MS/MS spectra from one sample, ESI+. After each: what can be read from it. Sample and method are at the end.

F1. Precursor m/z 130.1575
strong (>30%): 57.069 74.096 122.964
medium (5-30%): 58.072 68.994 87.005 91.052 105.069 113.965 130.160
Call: Tentative composition C8H20N+. Confidence 0.59. Retention time: 655 s.
Peaks:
  57.069 C4H9+ (C4H11N lost)
  74.096 C4H12N+ (C4H8 lost)
  130.160 C8H20N+ (precursor)

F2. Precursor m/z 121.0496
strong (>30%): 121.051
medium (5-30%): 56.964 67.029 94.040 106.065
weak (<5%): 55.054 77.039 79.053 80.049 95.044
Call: Tentatively Purine, c1ncc2nc[nH]c2n1 (C5H4N4, [M+H]+). Confidence 0.68. Retention time: 697 s.
Peaks:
  67.029 C3H3N2+ (C2H2N2 lost)
  94.040 C4H4N3+ (HCN lost)
  121.051 C5H5N4+ (precursor)
Structure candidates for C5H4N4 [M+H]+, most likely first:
  Purine, c1ncc2nc[nH]c2n1 (68%)
  2,4,7,8-tetrazabicyclo[4.2.1]nona-1(8),2,4,6(9)-tetraene, C1=NC=Nc2cc1[nH]n2 (3%)
  other (29%)

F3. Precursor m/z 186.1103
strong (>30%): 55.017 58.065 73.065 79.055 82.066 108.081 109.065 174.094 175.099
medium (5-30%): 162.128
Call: Tentative composition C9H16NO3+. Confidence 0.87. Retention time: 669 s.
Peaks:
  55.017 C3H3O+
  58.065 C3H8N+
  73.065 C4H9O+
  79.055 C6H7+
  82.066 C5H8N+
  108.081 C7H10N+ (C2H6O3 lost)
  109.065 C7H9O+ (C2H7NO2 lost)
Structure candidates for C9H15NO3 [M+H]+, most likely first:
  Ecgonine, CN1C2CCC1C(C(=O)O)C(O)C2 (10%)
  Bao gong teng A, CC(=O)OC1CC2NC1CCC2O (6%)
  other (84%)

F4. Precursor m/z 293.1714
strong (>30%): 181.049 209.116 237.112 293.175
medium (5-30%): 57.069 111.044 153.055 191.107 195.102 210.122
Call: Tentative composition C17H25O4+. A better scan would help confirm this. Confidence 0.76. Retention time: 697 s.
Peaks:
  57.069 C4H9+
  111.044 C6H7O2+
  153.055 C8H9O3+
  181.049 C9H9O4+
  191.107 C12H15O2+
  195.102 C11H15O3+ (C6H10O lost)
  237.112 C13H17O4+ (C4H8 lost)
  293.175 C17H25O4+ (precursor)

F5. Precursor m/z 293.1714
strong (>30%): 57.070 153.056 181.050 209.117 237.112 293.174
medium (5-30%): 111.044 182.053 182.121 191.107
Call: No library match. Formula: undetermined. Mass differences fit C4H8 to 237.112. Low-mass fragments fit 57.070 C4H9+. Retention time: 673 s.

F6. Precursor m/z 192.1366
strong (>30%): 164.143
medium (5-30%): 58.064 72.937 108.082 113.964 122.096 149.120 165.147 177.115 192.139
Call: Likely formula C12H17NO ([M+H]+, ion C12H18NO+). Confidence 0.84. Retention time: 676 s.
Peaks:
  58.064 C3H8N+
  122.096 C8H12N+ (C4H6O lost)
  149.120 C10H15N+•
  164.143 C11H18N+ (CO lost)
  192.139 C12H18NO+ (precursor)

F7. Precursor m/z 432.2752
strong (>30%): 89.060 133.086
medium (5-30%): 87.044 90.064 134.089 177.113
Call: [M+NH4]+ of C18H38O10, probably Nonaethylene glycol, OCCOCCOCCOCCOCCOCCOCCOCCOCCO. Class: Organooxygen compounds. Confidence 0.86. Retention time: 656 s.
Peaks:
  87.044 C4H7O2+
  89.060 C4H9O2+
  133.086 C6H13O3+
  177.113 C8H17O4+
Structure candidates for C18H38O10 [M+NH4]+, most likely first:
  Nonaethylene glycol, OCCOCCOCCOCCOCCOCCOCCOCCOCCO (86%)
  other (14%)

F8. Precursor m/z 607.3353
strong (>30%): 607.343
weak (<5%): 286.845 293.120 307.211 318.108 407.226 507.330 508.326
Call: Likely formula C27H48N6O8 ([M+Na]+, ion C27H48N6NaO8+). Another ion of the same compound would help confirm this. Confidence 0.71. Retention time: 683 s.
Peaks:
  318.108 C15H16N3O5+
  507.330 C25H43N6O5+
  607.343 C27H48N6NaO8+ (precursor)

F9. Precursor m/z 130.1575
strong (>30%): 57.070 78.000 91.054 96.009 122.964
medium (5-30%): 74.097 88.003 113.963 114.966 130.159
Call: Tentative composition C8H20N+. Much of the strong signal is not assigned to this ion. Retention time: 692 s.

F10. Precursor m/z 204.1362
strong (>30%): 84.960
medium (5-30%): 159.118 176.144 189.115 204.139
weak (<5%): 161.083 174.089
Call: Tentative composition C13H18NO+. The call may need more than this one scan. Much of the strong signal is not assigned to this ion. Retention time: 714 s.

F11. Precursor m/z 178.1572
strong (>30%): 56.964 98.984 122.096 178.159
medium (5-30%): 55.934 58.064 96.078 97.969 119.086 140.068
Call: Tentative composition C12H20N+. The call may need more than this one scan. Much of the strong signal is not assigned to this ion. Retention time: 706 s.

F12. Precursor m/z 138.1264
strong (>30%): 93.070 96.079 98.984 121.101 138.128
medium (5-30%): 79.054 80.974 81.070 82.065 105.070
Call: Likely formula C9H15N ([M+H]+, ion C9H16N+). Much of the strong signal is not assigned to this ion. Retention time: 691 s.

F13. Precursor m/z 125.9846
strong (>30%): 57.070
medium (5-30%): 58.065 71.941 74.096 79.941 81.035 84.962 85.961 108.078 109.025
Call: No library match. Formula: undetermined. Retention time: 653 s.

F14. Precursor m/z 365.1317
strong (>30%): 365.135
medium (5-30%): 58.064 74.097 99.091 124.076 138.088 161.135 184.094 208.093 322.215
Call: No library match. Formula: undetermined. Low-mass fragments fit 99.091 C5H11N2+, 74.097 C4H12N+, 58.064 C3H8N+. Retention time: 681 s.

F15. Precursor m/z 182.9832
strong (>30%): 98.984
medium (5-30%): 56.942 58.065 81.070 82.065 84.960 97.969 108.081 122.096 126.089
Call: Reads as inorganic or metal-containing ion. A better scan would help confirm this. Confidence 0.78. Retention time: 666 s.

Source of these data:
Source: Streptomyces sp.
Medium: GYM
Strain: CBMAI 2043
Material: mycelium
Study: Endophytic Streptomyces sp. CBMAI 2043
